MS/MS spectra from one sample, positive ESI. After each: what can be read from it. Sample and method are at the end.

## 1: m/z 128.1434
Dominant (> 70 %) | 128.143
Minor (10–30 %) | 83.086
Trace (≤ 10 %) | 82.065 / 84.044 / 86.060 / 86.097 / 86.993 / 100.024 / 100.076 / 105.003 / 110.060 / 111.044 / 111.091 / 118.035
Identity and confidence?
Likely formula C8H17N ([M+H]+, ion C8H18N+). Class: Organonitrogen compounds. It comes off at 29 s.
Annotated peaks: m/z 83.086 C6H11+ (C2H7N lost); m/z 86.097 C5H12N+ (C3H6 lost); m/z 128.143 C8H18N+ (precursor)

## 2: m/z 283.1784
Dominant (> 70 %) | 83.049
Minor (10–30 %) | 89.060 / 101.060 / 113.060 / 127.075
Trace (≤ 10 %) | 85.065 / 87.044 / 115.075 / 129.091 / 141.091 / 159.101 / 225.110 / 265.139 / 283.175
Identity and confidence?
Fragments with one fitting formula: 89.060 C4H9O2+, 83.049 C5H7O+. It comes off at 79 s.

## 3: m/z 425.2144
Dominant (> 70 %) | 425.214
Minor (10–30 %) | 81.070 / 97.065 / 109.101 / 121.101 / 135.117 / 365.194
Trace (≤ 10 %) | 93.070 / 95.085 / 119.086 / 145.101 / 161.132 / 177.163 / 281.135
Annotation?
Likely formula C20H34O8 ([M+Na]+, ion C20H34NaO8+). It comes off at 408 s.
Annotated peaks: m/z 81.070 C6H9+; m/z 93.070 C7H9+; m/z 95.085 C7H11+; m/z 97.065 C6H9O+; m/z 109.101 C8H13+; m/z 119.086 C9H11+; m/z 121.101 C9H13+; m/z 135.117 C10H15+; m/z 145.101 C11H13+; m/z 161.132 C12H17+; m/z 177.163 C13H21+; m/z 365.194 C18H30NaO6+ (C2H4O2 lost); m/z 425.214 C20H34NaO8+ (precursor)

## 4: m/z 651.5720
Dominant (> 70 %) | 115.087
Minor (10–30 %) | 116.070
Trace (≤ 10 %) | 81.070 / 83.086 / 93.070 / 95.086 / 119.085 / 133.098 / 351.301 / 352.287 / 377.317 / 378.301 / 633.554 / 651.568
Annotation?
Fragments with one fitting formula: 116.070 C5H10NO2+, 115.087 C5H11N2O+, 95.086 C7H11+, 81.070 C6H9+. It comes off at 440 s.

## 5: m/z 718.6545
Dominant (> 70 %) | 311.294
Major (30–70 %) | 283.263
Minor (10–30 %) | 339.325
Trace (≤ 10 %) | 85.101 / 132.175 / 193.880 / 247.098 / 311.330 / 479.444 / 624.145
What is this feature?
Ranked ion formulas (unconfirmed): C42H88NO7+ (score 0.89, explains 80%). Assuming C42H88NO7+: assigned ions: 339.325 C22H43O2+, 311.330 C21H43O+, 311.294 C20H39O2+, 283.263 C18H35O2+. It comes off at 510 s.

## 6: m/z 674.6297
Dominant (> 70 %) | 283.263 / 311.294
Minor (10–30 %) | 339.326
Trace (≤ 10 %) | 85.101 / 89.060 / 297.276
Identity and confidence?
Ranked ion formulas (unconfirmed): C40H84NO6+ (score 0.82, explains 92%). If right, neutral C40H80O6, [M+NH4]+. Assuming C40H84NO6+: peaks explained: 339.326 C22H43O2+, 311.294 C20H39O2+, 283.263 C18H35O2+. It comes off at 536 s.

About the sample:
Species named by the depositors: Homo sapiens
MS platform: Q Exactive
Preparation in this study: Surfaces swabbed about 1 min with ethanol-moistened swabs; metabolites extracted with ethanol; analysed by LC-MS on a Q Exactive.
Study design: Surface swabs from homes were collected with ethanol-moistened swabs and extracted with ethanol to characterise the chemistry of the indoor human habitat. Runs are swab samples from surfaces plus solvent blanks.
Extract: ethanol
Setting: house
Material: surface swab
Title: Homechem LCMS data
